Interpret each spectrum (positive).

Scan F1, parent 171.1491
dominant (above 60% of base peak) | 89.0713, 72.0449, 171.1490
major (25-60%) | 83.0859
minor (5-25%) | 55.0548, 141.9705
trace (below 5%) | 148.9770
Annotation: Likely formula C9H18N2O ([M+H]+, ion C9H19N2O+). Estimated probability 0.89. Elutes at 9.0 min.
Candidates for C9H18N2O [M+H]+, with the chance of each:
3-Cyclohexyl-1,1-dimethylurea, CN(C)C(=O)NC1CCCCC1, p=28%
none of these, p=72%
Peak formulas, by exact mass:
55.0548: C4H7+
72.0449: C3H6NO+ (C6H13N lost)
83.0859: C6H11+ (C3H8N2O lost)
89.0713: C3H9N2O+ (C6H10 lost)
171.1490: C9H19N2O+ (precursor)

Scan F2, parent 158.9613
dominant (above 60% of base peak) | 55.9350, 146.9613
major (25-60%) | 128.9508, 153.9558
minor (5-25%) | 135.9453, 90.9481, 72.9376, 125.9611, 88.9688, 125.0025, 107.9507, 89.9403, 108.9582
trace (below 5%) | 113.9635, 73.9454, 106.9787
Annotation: Likely inorganic or metal-containing ion. Estimated probability 0.80. Elutes at 8.9 min.

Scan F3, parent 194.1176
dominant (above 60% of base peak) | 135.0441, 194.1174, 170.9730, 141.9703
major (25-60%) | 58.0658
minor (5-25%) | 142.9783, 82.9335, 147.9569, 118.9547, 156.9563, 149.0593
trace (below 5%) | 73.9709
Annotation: The ion is C11H16NO2+. This scan alone may not settle the call. Elutes at 8.9 min.

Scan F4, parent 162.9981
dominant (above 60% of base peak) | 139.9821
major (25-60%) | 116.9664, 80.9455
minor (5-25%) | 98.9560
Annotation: Likely inorganic or metal-containing ion. Estimated probability 0.80. Elutes at 8.9 min.

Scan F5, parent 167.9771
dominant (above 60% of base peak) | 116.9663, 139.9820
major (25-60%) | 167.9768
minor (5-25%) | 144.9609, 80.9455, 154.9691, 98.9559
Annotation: Likely inorganic or metal-containing ion. Estimated probability 0.80. Elutes at 9.0 min.

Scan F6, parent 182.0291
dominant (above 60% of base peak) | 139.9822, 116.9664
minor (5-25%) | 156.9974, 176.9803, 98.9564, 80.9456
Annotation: Likely inorganic or metal-containing ion. Estimated probability 0.80. Elutes at 8.9 min.

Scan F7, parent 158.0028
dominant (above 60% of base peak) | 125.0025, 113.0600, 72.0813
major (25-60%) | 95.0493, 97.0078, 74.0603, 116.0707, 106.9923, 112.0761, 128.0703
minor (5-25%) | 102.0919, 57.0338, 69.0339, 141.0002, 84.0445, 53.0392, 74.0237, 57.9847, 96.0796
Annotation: No confident match or formula. Elutes at 9.0 min.

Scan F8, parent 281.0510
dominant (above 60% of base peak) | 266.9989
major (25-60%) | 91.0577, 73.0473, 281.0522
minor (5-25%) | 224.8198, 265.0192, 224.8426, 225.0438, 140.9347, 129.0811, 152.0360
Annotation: Likely siloxane background ion. Estimated probability 0.95. Elutes at 8.9 min.

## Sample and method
Organism: Bacillus subtilis
MS platform: Q Exactive HF
Preparation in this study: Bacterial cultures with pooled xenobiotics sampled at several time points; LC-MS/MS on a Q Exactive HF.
Sample: method: Q Exactive HF; time: time point 3
Project: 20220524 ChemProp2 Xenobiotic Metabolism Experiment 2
